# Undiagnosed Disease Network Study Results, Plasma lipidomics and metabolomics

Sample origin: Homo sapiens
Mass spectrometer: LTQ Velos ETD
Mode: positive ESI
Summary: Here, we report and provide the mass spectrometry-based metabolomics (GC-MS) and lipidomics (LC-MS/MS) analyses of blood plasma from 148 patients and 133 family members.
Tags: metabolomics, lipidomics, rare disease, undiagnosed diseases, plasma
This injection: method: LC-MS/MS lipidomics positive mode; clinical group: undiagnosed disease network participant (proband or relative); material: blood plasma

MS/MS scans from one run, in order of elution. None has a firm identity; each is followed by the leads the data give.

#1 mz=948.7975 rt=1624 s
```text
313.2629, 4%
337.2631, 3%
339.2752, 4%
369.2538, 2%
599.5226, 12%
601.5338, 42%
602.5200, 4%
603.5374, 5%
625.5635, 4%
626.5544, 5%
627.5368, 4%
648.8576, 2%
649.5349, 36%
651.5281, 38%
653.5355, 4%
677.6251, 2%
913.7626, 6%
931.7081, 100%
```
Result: Ion formula probably C61H106NO6+.

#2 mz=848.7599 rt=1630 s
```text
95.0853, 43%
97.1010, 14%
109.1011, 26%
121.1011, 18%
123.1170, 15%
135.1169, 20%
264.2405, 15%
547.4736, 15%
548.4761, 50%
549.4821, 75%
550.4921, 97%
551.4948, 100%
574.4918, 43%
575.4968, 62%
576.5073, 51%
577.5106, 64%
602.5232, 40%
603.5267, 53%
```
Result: Composition C53H100NO6+; not identified further. What was isolated is the M+2 isotope of that ion.

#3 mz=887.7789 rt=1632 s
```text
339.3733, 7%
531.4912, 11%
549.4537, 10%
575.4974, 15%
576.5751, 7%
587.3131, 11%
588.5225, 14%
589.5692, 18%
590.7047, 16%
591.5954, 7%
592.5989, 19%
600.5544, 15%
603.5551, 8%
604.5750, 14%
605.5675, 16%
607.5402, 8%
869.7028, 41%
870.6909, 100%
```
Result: Ion formula probably C55H103N2O6+. Another ion of the same compound would help confirm this.

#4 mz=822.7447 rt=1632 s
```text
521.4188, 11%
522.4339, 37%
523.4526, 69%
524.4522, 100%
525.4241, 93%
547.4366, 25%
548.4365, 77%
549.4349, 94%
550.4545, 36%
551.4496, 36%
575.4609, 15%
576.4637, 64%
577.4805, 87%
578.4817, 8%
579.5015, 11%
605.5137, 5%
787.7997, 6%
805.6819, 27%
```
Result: Ion formula probably C51H98NO6+. What was isolated is the M+2 isotope of that ion.

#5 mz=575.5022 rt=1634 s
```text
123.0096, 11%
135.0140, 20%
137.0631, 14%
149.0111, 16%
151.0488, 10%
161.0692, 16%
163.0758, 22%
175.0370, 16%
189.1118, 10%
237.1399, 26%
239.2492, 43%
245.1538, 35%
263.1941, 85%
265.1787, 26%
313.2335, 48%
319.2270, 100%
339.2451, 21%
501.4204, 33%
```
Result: Ion formula probably C37H67O4+. A better scan would help confirm this. Some main peaks are unassigned, so the spectrum may be mixed.

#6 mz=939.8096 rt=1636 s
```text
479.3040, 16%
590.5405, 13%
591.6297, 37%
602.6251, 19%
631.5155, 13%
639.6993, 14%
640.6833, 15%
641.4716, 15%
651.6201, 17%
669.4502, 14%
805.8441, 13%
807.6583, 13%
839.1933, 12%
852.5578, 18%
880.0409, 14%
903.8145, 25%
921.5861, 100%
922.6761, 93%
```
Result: Ion formula probably C59H107N2O6+. Another ion of the same compound would help confirm this.

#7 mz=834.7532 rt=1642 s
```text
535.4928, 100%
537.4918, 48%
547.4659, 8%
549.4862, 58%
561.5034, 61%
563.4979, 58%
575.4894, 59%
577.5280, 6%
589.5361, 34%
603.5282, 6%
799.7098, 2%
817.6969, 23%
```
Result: Composition C52H100NO6+; not identified further.

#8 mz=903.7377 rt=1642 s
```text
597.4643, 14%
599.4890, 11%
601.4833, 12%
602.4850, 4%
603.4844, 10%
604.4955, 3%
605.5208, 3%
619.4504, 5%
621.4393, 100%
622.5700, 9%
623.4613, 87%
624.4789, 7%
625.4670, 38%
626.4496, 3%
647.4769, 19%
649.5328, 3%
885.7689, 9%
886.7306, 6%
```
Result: Composition C57H100NaO6+; not identified further. A better scan would help confirm this.

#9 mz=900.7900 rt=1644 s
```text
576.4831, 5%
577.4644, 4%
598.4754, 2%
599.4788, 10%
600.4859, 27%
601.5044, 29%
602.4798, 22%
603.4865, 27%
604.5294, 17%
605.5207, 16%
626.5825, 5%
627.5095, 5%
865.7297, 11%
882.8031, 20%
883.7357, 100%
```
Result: Composition C57H104NO6+; not identified further. What was isolated is the M+2 isotope of that ion.

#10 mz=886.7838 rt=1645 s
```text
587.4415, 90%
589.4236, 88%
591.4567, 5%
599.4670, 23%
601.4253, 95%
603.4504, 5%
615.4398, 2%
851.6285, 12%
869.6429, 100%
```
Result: Composition C56H104NO6+; not identified further. A better scan would help confirm this. Some main peaks are unassigned, so the spectrum may be mixed.

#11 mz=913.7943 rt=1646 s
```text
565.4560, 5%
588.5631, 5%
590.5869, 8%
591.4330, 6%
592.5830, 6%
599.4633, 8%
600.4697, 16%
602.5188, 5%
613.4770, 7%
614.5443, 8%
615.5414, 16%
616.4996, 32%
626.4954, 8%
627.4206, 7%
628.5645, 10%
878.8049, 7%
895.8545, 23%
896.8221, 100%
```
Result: Ion formula probably C57H105N2O6+. Another ion of the same compound would help confirm this.

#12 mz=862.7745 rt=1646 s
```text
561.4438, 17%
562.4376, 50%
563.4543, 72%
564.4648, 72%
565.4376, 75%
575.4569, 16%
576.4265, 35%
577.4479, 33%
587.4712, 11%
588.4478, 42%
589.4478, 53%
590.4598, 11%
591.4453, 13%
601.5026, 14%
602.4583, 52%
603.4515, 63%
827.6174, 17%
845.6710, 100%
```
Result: Ion formula probably C54H102NO6+. What was isolated is the M+2 isotope of that ion.

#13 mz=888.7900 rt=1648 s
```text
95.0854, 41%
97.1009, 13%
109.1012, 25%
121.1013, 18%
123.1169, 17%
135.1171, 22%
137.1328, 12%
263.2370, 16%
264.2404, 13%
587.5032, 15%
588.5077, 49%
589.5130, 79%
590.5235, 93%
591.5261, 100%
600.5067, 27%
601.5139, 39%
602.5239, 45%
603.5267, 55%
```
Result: Composition C56H104NO6+; not identified further. What was isolated is the M+2 isotope of that ion.

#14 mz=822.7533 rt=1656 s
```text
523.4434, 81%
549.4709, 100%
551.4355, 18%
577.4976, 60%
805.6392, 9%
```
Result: Ion formula probably C51H100NO6+. Some main peaks are unassigned, so the spectrum may be mixed.

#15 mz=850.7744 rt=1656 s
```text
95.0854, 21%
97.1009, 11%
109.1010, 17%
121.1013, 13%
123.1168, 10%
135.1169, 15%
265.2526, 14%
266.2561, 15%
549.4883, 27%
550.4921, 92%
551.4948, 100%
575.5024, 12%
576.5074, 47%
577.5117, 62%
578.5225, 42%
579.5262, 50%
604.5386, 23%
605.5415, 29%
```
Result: Composition C53H102NO6+; not identified further. What was isolated is the M+2 isotope of that ion.

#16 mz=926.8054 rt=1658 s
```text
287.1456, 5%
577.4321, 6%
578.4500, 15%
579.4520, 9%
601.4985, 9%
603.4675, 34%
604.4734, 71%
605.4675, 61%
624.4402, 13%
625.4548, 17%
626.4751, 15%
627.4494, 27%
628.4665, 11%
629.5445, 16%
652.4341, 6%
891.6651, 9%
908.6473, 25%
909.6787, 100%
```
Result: Ion formula probably C59H106NO6+. What was isolated is the M+2 isotope of that ion.

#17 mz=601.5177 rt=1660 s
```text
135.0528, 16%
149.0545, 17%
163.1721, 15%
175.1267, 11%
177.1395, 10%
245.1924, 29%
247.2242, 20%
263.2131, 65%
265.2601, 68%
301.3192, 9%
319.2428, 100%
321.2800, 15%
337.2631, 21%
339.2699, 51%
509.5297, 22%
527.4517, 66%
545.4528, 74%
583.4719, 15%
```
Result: Ion formula probably C39H69O4+. A better scan would help confirm this. Some main peaks are unassigned, so the spectrum may be mixed.

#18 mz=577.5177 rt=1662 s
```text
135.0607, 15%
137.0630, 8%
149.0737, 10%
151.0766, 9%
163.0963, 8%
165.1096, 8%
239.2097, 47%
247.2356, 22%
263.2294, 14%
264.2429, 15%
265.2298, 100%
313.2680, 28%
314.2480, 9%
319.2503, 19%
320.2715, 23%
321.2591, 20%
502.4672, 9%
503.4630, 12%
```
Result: Composition C37H69O4+; not identified further. A better scan would help confirm this. Some main peaks are unassigned, so the spectrum may be mixed.

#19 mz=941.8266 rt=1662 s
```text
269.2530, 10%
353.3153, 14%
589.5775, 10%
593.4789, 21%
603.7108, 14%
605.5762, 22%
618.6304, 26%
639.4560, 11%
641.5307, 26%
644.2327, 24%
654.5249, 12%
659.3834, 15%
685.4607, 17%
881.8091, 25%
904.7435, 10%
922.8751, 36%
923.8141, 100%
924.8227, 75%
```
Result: Ion formula probably C59H109N2O6+. Another ion of the same compound would help confirm this.
Annotated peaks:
353.3153 C21H41N2O2+
593.4789 C36H65O6+
605.5762 C42H73N2+
654.5249 C42H70O5+•
881.8091 C57H105N2O4+ loss of C2H4O2
923.8141 C59H107N2O5+ loss of H2O
924.8227 C59H108N2O5+•

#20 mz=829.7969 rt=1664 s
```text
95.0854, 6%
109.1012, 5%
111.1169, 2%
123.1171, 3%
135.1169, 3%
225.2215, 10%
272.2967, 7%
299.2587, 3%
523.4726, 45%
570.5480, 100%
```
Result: Low-mass fragments fit 109.1012 C8H13+, 95.0854 C7H11+.

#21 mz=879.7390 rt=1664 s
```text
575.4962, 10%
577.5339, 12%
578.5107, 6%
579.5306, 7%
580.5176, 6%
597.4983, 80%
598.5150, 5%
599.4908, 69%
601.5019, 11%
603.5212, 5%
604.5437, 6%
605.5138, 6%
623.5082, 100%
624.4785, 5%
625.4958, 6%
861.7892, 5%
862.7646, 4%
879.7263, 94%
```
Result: Composition C55H100NaO6+; not identified further. A better scan would help confirm this. Some main peaks are unassigned, so the spectrum may be mixed.

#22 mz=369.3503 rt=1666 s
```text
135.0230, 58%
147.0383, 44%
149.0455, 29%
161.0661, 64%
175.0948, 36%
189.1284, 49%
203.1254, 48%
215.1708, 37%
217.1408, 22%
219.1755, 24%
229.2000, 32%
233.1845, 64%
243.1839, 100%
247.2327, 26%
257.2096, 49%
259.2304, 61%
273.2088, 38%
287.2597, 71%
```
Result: Composition C27H45+; not identified further. A better scan would help confirm this. Some main peaks are unassigned, so the spectrum may be mixed.

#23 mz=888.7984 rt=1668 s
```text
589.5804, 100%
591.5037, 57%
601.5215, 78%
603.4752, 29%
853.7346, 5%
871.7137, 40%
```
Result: Ion formula probably C56H106NO6+.
Annotated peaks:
601.5215 C39H69O4+

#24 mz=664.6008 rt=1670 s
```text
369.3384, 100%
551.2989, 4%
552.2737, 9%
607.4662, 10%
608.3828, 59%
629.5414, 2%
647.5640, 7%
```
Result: Ion formula probably C45H78NO2+. A better scan would help confirm this.
Annotated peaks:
369.3384 C26H43N+•

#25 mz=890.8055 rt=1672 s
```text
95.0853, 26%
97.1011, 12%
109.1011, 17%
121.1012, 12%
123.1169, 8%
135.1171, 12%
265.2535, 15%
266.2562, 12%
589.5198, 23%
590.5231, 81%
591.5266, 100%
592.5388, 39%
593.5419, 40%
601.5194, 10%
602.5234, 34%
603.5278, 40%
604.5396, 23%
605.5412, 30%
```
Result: Ion formula probably C56H106NO6+. What was isolated is the M+2 isotope of that ion.
